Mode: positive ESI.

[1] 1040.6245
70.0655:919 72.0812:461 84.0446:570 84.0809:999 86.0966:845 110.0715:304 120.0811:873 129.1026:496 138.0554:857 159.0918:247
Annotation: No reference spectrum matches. No confident formula. By mass alone: 159.0918 C10H11N2+, 138.0554 C7H8NO2+, 129.1026 C6H13N2O+, 120.0811 C8H10N+, 110.0715 C5H8N3+, 86.0966 C5H12N+, 84.0809 C5H10N+, 84.0446 C4H6NO+, 72.0812 C4H10N+, 70.0655 C4H8N+. Commonly read as 159.0918 (tryptophan immonium), 120.0811 (phenylalanine immonium), 110.0715 (histidine immonium), though other structures fit. RT = 259 s

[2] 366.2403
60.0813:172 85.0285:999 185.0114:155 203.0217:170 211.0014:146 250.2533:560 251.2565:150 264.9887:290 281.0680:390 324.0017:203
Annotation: Best ion formula, uncertain: C17H37NO5P+. This scan alone may not settle the call. Much of the strong signal is not assigned to this ion. RT = 270 s

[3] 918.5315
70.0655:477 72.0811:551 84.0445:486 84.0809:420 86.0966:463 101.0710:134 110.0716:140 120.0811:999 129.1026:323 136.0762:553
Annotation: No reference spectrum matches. No confident formula. By mass alone: 136.0762 C8H10NO+, 129.1026 C6H13N2O+, 120.0811 C8H10N+, 110.0716 C5H8N3+, 101.0710 C4H9N2O+, 86.0966 C5H12N+, 84.0809 C5H10N+, 84.0445 C4H6NO+, 72.0811 C4H10N+, 70.0655 C4H8N+. Commonly read as 136.0762 (tyrosine immonium), 120.0811 (phenylalanine immonium), 86.0966 (leucine or isoleucine immonium), though other structures fit. RT = 271 s

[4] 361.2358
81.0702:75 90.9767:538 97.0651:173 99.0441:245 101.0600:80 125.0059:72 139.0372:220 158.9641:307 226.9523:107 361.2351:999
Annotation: The ion is C20H34NaO4+. This scan alone may not settle the call. RT = 273 s

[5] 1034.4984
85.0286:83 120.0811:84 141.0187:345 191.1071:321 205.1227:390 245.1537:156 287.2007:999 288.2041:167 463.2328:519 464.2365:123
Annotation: C52H76NO20+; most likely C26H36O10 as [2M+NH4]+. No structure assigned. Another ion of the same compound would help confirm this. (p = 0.71). RT = 277 s.
Assigned peaks: 85.0286: C4H5O2+; 120.0811: C8H10N+; 141.0187: C6H5O4+; 191.1071: C12H15O2+; 205.1227: C13H17O2+; 245.1537: C16H21O2+; 287.2007: C19H27O2+; 463.2328: C25H35O8+

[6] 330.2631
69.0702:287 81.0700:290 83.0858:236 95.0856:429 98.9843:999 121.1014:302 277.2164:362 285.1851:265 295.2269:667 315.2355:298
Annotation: C18H36NO4+; most likely C18H32O4 as [M+NH4]+. No structure assigned. (p = 0.94). RT = 304 s.
Assigned peaks: 69.0702: C5H9+; 81.0700: C6H9+; 83.0858: C6H11+; 95.0856: C7H11+; 121.1014: C9H13+; 277.2164: C18H29O2+ loss of 2 H2O + NH3; 295.2269: C18H31O3+ loss of H2O + NH3

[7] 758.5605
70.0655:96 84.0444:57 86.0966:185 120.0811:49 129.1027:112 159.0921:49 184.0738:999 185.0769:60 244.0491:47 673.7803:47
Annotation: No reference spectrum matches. No confident formula. By mass alone: 129.1027 C6H13N2O+, 86.0966 C5H12N+, 84.0444 C4H6NO+, 70.0655 C4H8N+. RT = 323 s

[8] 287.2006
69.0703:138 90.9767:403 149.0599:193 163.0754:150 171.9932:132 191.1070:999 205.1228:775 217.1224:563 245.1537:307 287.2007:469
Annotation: Best ion formula, uncertain: C19H27O2+. The call may need more than this one scan. (p = 0.69). RT = 340 s.
Assigned peaks: 69.0703: C5H9+; 149.0599: C9H9O2+ loss of C10H18; 163.0754: C10H11O2+ loss of C9H16; 191.1070: C12H15O2+ loss of C7H12; 205.1228: C13H17O2+ loss of C6H10; 217.1224: C14H17O2+ loss of C5H10; 245.1537: C16H21O2+ loss of C3H6; 287.2007: C19H27O2+ precursor

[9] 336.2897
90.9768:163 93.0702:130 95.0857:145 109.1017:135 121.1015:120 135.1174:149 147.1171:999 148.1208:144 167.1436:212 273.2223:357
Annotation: C21H38NO2+; most likely C21H34O2 as [M+NH4]+. No structure assigned. (p = 0.82). RT = 350 s.
Assigned peaks: 93.0702: C7H9+; 95.0857: C7H11+; 109.1017: C8H13+; 121.1015: C9H13+; 135.1174: C10H15+; 147.1171: C11H15+ loss of C10H23NO2; 167.1436: C11H19O+ loss of C10H19NO; 273.2223: C19H29O+ loss of C2H9NO

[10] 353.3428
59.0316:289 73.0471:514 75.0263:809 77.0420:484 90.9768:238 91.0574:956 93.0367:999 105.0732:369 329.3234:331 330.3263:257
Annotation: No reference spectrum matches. No confident formula. RT = 378 s

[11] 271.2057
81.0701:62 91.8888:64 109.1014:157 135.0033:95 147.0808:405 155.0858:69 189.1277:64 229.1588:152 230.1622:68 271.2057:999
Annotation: Best ion formula, uncertain: C19H27O+. (p = 0.86). RT = 384 s.
Assigned peaks: 81.0701: C6H9+ loss of C13H18O; 109.1014: C8H13+ loss of C11H14O; 147.0808: C10H11O+ loss of C9H16; 155.0858: C12H11+ loss of C7H16O; 189.1277: C13H17O+ loss of C6H10; 229.1588: C16H21O+ loss of C3H6; 271.2057: C19H27O+ precursor

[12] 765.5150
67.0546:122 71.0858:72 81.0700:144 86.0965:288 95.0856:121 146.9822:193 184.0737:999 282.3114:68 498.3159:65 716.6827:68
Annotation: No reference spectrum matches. No confident formula. By mass alone: 95.0856 C7H11+, 86.0965 C5H12N+, 81.0700 C6H9+, 71.0858 C5H11+, 67.0546 C5H7+. RT = 389 s

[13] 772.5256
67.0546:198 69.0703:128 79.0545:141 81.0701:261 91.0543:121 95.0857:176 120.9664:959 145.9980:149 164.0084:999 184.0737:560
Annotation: Probably PE O-38:6, C43H76NO7P, as [M+Na]+. Another ion of the same compound would help confirm this. (p = 0.85). RT = 397 s.
Assigned peaks: 67.0546: C5H7+; 69.0703: C5H9+; 79.0545: C6H7+; 81.0701: C6H9+; 91.0543: C7H7+; 95.0857: C7H11+; 145.9980: C2H6NNaO3P+; 164.0084: C2H8NNaO4P+

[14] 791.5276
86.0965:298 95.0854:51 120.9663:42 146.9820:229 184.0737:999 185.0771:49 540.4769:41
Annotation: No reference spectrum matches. No confident formula. By mass alone: 95.0854 C7H11+, 86.0965 C5H12N+. RT = 397 s

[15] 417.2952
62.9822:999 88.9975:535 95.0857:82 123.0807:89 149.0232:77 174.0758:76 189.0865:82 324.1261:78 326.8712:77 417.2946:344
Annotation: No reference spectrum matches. No confident formula. By mass alone: 149.0232 C8H5O3+, 123.0807 C8H11O+, 95.0857 C7H11+. RT = 400 s

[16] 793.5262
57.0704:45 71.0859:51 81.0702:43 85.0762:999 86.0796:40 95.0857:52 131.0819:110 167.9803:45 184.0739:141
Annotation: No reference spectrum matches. No confident formula. By mass alone: 131.0819 C5H11N2O2+, 95.0857 C7H11+, 85.0762 C4H9N2+, 71.0859 C5H11+. RT = 494 s

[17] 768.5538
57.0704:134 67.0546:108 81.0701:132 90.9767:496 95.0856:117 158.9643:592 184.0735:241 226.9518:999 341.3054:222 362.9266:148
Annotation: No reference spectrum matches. No confident formula. By mass alone: 95.0856 C7H11+, 81.0701 C6H9+, 67.0546 C5H7+, 57.0704 C4H9+. RT = 495 s

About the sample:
Source: Homo sapiens
Acquired on: Q Exactive
Study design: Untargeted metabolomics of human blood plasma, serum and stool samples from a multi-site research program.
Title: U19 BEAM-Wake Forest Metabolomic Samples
